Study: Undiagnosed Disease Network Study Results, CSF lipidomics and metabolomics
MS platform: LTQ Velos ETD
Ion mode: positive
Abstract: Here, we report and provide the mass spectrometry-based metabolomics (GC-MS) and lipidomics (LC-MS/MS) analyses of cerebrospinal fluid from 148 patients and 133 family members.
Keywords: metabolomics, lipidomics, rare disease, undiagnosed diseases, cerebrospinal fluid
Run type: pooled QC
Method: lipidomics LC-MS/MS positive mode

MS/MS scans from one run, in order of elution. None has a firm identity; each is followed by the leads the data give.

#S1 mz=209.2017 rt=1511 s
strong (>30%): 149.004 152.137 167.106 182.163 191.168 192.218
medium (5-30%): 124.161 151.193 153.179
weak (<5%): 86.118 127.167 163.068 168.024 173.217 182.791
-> Ion formula C13H25N2+; adduct and structure open. A better scan would help confirm this.

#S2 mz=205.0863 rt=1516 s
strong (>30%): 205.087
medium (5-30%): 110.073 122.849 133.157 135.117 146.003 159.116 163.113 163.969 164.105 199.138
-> Tentative composition C12H13O3+.

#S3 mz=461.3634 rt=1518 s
strong (>30%): 149.024 [C8H5O3+]
weak (<5%): 145.040 153.078 167.034 255.122 303.896 305.251 378.236 445.948
-> Ion C29H49O4+, likely [M+H]+ of C29H48O4; structure open. Likely class: Benzene and substituted derivatives. Confidence 0.98.
Chance of each structure for C29H48O4 [M+H]+: 1-O-decyl 2-O-undecyl benzene-1,2-dicarboxylate, CCCCCCCCCCCOC(=O)c1ccccc1C(=O)OCCCCCCCCCC 0.23; 2-henicosoxycarbonylbenzoic acid, CCCCCCCCCCCCCCCCCCCCCOC(=O)c1ccccc1C(=O)O 0.11; something else 0.66

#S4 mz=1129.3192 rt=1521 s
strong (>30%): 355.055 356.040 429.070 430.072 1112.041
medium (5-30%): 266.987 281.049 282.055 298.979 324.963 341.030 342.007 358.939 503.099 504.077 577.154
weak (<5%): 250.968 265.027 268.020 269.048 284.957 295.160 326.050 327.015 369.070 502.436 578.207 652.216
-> Reads as siloxane background ion. A better scan would help confirm this. Confidence 0.93.

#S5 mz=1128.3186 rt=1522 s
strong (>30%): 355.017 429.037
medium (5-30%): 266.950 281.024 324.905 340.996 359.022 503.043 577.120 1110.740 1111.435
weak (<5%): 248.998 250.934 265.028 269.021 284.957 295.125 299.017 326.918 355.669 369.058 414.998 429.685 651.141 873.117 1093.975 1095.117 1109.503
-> Reads as siloxane background ion. A better scan would help confirm this. Confidence 0.93.

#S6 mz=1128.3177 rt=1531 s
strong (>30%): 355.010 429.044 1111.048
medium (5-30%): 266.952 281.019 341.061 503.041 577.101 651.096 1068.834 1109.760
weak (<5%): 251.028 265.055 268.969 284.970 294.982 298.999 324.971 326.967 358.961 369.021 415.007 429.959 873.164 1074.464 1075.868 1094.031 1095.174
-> Reads as siloxane background ion. A better scan would help confirm this. Confidence 0.93.

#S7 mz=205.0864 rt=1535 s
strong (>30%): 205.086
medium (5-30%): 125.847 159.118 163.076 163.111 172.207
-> Tentative composition C12H13O3+. A better scan would help confirm this.

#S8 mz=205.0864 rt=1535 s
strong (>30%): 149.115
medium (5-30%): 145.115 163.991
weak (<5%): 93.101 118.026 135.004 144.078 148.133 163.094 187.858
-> Tentative composition C12H13O3+. A better scan would help confirm this. Some main peaks are unassigned, so the spectrum may be mixed.

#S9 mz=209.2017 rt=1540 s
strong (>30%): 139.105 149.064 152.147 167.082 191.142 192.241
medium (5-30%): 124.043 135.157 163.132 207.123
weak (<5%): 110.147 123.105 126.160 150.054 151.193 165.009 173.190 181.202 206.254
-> Ion formula C13H25N2+; adduct and structure open. A better scan would help confirm this.

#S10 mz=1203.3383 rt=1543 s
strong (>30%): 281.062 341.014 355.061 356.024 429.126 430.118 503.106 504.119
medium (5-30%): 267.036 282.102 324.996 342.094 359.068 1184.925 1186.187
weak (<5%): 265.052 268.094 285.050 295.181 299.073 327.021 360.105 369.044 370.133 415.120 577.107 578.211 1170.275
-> Reads as siloxane background ion. A better scan would help confirm this. Confidence 0.93.

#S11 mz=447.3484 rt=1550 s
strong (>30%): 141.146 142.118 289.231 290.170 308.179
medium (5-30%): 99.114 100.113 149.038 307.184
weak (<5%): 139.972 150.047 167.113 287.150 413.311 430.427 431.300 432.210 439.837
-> Tentative composition C28H47O4+. A better scan would help confirm this. Some main peaks are unassigned, so the spectrum may be mixed.

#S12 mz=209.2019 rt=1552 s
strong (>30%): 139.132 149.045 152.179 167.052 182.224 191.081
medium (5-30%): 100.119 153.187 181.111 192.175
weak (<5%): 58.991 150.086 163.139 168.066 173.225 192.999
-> Ion formula C13H25N2+; adduct and structure open. A better scan would help confirm this.

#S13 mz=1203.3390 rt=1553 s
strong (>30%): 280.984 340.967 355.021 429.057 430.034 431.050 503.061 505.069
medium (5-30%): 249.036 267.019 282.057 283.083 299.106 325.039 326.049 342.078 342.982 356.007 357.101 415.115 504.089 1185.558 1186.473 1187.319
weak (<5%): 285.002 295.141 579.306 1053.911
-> Reads as siloxane background ion. A better scan would help confirm this. Confidence 0.93.

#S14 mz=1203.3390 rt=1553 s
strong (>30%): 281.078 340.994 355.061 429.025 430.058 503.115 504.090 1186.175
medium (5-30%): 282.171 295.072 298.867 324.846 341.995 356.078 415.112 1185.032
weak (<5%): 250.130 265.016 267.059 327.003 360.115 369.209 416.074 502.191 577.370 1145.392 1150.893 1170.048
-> Reads as siloxane background ion. A better scan would help confirm this. Confidence 0.93.

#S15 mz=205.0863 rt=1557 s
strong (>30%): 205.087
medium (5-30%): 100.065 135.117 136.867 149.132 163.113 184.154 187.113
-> Tentative composition C12H13O3+. A better scan would help confirm this.

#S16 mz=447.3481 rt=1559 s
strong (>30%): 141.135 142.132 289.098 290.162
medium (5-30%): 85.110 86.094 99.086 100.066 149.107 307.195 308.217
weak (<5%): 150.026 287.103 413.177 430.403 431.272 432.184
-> Tentative composition C28H47O4+. A better scan would help confirm this. Some main peaks are unassigned, so the spectrum may be mixed.

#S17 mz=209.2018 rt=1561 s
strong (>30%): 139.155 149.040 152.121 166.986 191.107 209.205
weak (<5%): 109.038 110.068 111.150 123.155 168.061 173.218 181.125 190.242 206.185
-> Ion formula C13H25N2+; adduct and structure open. A better scan would help confirm this.

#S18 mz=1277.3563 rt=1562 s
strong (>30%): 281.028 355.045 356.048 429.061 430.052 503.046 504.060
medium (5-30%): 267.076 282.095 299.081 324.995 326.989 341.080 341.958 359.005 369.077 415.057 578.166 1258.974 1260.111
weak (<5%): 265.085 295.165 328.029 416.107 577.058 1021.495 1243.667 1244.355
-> Reads as siloxane background ion. A better scan would help confirm this. Confidence 0.93.

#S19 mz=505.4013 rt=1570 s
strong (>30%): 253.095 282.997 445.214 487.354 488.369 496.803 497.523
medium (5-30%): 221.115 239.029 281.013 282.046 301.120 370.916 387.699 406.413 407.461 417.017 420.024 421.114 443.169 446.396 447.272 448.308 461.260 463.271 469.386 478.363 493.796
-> Reads as siloxane background ion. A better scan would help confirm this. Confidence 0.93.
